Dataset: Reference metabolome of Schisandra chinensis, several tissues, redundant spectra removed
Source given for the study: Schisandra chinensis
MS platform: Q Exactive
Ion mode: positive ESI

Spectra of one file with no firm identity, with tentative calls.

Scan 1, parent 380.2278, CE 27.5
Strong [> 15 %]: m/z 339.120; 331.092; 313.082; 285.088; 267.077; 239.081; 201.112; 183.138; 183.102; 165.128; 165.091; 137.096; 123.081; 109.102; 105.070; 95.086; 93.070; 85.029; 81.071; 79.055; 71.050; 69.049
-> Low-mass fragments fit 165.128 C11H17O+, 137.096 C9H13O+, 123.081 C8H11O+, 109.102 C8H13+, 105.070 C8H9+, 95.086 C7H11+, 93.070 C7H9+. No formula scored well. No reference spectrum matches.

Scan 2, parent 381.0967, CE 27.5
Weak [≤ 15 %]: m/z 351.086 [C20H15O6+ (loss of CH2O)]; 339.086; 309.075; 300.059; 283.024; 279.065; 256.037 [C14H8O5+•]; 251.070 [C16H11O3+ (loss of C5H6O4)]; 241.195; 228.042 [C13H8O4+•]; 185.132; 159.117; 157.101; 145.101; 143.086 [C11H11+]; 105.070; 95.086; 83.050 [C5H7O+]; 55.055 [C4H7+]
Strong [> 15 %]: m/z 381.097 [C21H17O7+ (precursor)]; 299.055 [C16H11O6+ (loss of C5H6O)]; 284.031 [C15H8O6+•]
-> Tentative composition C21H17O7+.

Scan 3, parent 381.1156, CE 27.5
Weak [≤ 15 %]: m/z 203.092 [C9H15O5+ (loss of C7H7NaO4)]; 185.081 [C9H13O4+ (loss of C7H9NaO5)]; 143.070 [C7H11O3+]; 125.060 [C7H9O2+]; 83.050 [C5H7O+]
Strong [> 15 %]: m/z 381.115 [C16H22NaO9+ (precursor)]
-> C16H22NaO9+; most likely C16H22O9 as [M+Na]+. No structure assigned. Class: Carboxylic acids and derivatives.

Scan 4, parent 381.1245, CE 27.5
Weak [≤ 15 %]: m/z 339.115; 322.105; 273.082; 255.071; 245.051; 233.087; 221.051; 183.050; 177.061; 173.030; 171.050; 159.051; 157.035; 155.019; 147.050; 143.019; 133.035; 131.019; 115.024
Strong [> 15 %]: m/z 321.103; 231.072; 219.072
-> Mass differences fit C2H4O2 to 321.103, C6H10O5 to 219.072. No formula scored well. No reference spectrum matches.

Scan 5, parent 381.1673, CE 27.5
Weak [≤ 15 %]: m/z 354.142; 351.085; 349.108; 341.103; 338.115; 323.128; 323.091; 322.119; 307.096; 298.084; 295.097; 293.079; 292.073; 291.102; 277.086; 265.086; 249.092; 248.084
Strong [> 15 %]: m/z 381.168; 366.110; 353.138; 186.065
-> Tentative composition C21H26NaO5+.

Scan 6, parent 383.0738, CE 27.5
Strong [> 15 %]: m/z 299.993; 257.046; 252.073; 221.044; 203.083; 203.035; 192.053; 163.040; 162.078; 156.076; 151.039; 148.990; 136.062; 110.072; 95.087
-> Low-mass fragments fit 136.062 C5H6N5+, 110.072 C5H8N3+. No formula scored well. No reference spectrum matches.

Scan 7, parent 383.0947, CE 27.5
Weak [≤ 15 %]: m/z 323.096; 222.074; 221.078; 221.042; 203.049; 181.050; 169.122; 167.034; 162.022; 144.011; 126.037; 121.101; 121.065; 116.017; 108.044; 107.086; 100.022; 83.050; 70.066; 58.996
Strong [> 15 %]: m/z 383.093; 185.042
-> Mass differences fit C6H10O5 to 221.042. Low-mass fragments fit 121.101 C9H13+, 121.065 C8H9O+, 108.044 C6H6NO+, 107.086 C8H11+, 70.066 C4H8N+. No formula scored well. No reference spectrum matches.

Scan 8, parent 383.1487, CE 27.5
Weak [≤ 15 %]: m/z 353.101; 337.107 [C20H17O5+ (loss of C2H6O)]; 336.099 [C20H16O5+•]; 323.128 [C20H19O4+ (loss of C2H4O2)]; 321.112 [C20H17O4+ (loss of C2H6O2)]; 307.096; 293.081 [C18H13O4+ (loss of C4H10O2)]; 279.101; 278.093 [C18H14O3+•]; 277.086 [C18H13O3+ (loss of C4H10O3)]; 265.122 [C18H17O2+ (loss of C4H6O4)]; 263.070 [C17H11O3+ (loss of C5H12O3)]; 250.099 [C17H14O2+•]; 249.091 [C17H13O2+ (loss of C5H10O4)]; 235.075 [C16H11O2+ (loss of C6H12O4)]
Strong [> 15 %]: m/z 383.149 [C22H23O6+ (precursor)]; 368.125 [C21H20O6+•]; 353.138 [C21H21O5+ (loss of CH2O)]; 352.130; 351.122 [C21H19O5+ (loss of CH4O)]; 305.081 [C19H13O4+ (loss of C3H10O2)]; 293.117 [C19H17O3+ (loss of C3H6O3)]
-> Ion formula C22H23O6+; adduct and structure open.
